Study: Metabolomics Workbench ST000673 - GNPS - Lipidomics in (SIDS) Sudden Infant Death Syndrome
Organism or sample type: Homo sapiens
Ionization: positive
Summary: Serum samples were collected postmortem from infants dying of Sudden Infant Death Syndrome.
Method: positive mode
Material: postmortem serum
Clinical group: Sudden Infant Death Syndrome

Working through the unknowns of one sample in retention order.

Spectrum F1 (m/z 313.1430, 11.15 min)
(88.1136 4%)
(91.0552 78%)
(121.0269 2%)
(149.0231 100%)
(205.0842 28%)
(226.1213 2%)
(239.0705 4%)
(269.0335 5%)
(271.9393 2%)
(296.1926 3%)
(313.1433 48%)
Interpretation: Ion formula probably C19H21O4+. The call may need more than this one scan.
Peak assignments: 313.1433 C19H21O4+ precursor | 239.0705 C15H11O3+ loss of C4H10O | 149.0231 C8H5O3+ loss of C11H16O | 91.0552 C7H7+
Ranked candidates for C19H20O4 [M+H]+: 0.56 Benzyl butyl phthalate, CCCCOC(=O)c1ccccc1C(=O)OCc1ccccc1 | 0.44 other

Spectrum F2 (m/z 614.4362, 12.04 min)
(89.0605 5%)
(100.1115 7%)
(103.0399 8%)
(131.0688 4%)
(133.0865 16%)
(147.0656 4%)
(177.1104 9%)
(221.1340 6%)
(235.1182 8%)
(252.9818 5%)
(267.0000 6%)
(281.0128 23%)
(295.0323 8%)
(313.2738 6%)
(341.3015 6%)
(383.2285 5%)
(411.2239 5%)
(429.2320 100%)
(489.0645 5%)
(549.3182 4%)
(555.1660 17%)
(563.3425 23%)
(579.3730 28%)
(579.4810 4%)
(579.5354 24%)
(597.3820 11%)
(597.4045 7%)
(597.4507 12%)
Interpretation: Fragments with one fitting formula: 133.0865 C6H13O3+, 100.1115 C6H14N+, 89.0605 C4H9O2+. Possible markers: 133.0865 (polyethylene glycol unit).

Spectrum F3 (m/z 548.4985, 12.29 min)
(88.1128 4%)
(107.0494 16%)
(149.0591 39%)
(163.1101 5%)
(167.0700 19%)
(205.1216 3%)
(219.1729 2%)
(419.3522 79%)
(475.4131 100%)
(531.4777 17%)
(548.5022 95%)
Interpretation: [M+NH4]+ of C35H62O3; probably Irganox 1076, CCCCCCCCCCCCCCCCCCOC(=O)CCc1cc(C(C)(C)C)c(O)c(C(C)(C)C)c1 or a near isomer. Likely class: Fatty Acyls.
Peak assignments: 548.5022 C35H66NO3+ precursor | 531.4777 C35H63O3+ loss of NH3 | 475.4131 C31H55O3+ loss of C4H11N | 419.3522 C27H47O3+ loss of C8H19N | 167.0700 C9H11O3+ | 149.0591 C9H9O2+ | 107.0494 C7H7O+
Ranked candidates for C35H62O3 [M+NH4]+: 0.39 Irganox 1076, CCCCCCCCCCCCCCCCCCOC(=O)CCc1cc(C(C)(C)C)c(O)c(C(C)(C)C)c1 | 0.03 octadecyl 3-(2,3-ditert-butyl-4-hydroxyphenyl)propanoate, CCCCCCCCCCCCCCCCCCOC(=O)CCc1ccc(O)c(C(C)(C)C)c1C(C)(C)C | 0.58 other

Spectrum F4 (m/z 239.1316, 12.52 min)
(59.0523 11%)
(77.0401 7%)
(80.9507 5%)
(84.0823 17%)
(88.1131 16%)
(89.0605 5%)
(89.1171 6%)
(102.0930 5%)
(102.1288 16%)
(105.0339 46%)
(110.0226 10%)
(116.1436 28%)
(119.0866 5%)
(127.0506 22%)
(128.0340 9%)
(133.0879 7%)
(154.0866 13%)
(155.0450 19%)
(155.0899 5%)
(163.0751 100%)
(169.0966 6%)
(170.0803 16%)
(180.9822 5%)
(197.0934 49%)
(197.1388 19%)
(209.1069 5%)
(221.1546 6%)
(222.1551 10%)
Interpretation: No annotation.

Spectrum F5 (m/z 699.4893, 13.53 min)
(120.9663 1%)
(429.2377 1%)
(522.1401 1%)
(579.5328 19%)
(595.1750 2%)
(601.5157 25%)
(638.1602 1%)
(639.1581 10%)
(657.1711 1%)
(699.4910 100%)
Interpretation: Ion C37H73NaO8P+, likely [M+Na]+ of C37H73O8P; structure open. Likely class: Glycerophospholipids.
Peak assignments: 699.4910 C37H73NaO8P+ precursor | 601.5157 C37H70NaO4+ loss of H3PO4 | 579.5328 C35H72NaO4+ loss of C2HO4P

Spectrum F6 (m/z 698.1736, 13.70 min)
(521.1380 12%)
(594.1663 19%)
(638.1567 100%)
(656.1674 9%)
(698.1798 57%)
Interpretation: Neutral losses: C2H4O2 to 638.1567. Formula candidates: C26H36NO21+ (100% of fragment height).

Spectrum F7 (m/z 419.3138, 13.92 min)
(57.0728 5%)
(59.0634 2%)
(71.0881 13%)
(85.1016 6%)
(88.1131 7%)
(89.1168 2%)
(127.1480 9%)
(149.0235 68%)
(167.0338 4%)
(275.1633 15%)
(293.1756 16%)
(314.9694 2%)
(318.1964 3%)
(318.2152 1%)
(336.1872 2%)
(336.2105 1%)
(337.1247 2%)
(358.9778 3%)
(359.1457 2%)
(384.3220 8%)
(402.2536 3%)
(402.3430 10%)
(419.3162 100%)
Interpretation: Fragments with one fitting formula: 127.1480 C9H19+, 88.1131 C5H14N+, 85.1016 C6H13+.

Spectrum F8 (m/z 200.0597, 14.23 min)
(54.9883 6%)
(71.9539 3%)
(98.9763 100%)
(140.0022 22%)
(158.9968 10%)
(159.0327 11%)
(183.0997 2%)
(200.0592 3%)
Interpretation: Probably not a sample metabolite as such: calcium adduct ion, CaC7H14NO3+.

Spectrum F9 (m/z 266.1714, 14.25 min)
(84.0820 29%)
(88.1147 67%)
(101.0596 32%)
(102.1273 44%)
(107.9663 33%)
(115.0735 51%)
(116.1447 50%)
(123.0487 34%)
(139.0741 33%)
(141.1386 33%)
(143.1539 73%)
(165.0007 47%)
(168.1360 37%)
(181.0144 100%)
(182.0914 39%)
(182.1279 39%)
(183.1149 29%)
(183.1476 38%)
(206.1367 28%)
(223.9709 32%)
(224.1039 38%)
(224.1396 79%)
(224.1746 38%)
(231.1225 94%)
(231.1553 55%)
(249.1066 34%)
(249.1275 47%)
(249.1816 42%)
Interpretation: Fragments with one fitting formula: 102.1273 C6H16N+.

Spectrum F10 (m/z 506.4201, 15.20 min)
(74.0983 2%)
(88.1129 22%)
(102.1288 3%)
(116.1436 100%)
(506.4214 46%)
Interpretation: Formula candidates: C31H56NO4+ (85% of fragment height). Top candidate: [M+H]+ of C31H55NO4. If C31H56NO4+: peaks explained: 116.1436 C7H18N+, 88.1129 C5H14N+.

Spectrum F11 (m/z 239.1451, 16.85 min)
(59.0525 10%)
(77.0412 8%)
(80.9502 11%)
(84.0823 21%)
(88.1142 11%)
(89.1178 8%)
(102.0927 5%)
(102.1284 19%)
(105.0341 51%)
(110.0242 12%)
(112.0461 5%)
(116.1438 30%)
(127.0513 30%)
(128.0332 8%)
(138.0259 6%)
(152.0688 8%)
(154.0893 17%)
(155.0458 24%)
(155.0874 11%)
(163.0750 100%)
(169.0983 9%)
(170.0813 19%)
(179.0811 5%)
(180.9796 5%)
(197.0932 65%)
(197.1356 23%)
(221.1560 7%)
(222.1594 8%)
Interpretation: Neutral losses: C2H2O to 197.1356.

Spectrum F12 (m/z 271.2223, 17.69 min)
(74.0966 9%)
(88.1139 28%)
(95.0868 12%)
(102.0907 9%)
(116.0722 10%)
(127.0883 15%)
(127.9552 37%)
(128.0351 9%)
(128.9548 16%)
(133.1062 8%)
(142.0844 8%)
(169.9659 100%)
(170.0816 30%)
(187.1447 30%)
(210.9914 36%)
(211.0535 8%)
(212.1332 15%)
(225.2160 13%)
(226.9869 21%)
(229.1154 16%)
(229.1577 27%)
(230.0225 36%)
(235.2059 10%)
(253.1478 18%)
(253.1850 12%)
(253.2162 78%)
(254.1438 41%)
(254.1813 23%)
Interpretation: Fragments with one fitting formula: 74.0966 C4H12N+.

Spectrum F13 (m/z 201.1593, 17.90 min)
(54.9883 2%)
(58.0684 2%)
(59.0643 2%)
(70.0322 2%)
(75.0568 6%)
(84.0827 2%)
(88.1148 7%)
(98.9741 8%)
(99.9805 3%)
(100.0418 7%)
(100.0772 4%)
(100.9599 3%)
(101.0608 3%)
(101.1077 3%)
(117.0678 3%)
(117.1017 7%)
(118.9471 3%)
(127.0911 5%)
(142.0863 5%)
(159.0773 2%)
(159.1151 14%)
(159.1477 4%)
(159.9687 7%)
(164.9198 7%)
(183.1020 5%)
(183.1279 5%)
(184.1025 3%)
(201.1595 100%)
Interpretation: Neutral losses: C3H9N to 142.0863. Fragments with one fitting formula: 117.1017 C5H13N2O+, 101.1077 C5H13N2+, 101.0608 C5H9O2+.

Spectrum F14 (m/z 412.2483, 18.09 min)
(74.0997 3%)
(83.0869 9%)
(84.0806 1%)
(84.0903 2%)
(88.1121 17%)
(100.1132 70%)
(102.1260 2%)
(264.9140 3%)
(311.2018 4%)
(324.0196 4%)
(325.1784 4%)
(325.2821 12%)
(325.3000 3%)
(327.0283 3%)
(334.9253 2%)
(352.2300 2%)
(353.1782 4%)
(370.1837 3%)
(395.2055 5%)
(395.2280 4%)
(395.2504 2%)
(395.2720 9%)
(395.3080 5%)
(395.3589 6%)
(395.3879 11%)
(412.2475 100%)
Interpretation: Fragments with one fitting formula: 100.1132 C6H14N+, 88.1121 C5H14N+. Formula candidates: C25H34NO4+ (31% of fragment height).

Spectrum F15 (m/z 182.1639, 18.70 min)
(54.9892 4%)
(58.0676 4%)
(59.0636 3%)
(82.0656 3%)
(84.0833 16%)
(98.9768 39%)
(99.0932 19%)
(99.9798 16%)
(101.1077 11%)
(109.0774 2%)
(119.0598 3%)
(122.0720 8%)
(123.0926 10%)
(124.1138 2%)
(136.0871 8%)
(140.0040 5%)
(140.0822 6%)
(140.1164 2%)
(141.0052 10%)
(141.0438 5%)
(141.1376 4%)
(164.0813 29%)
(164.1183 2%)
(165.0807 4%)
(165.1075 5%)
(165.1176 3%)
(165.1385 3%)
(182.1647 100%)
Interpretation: Ion formula probably C10H20N3+. The call may need more than this one scan.
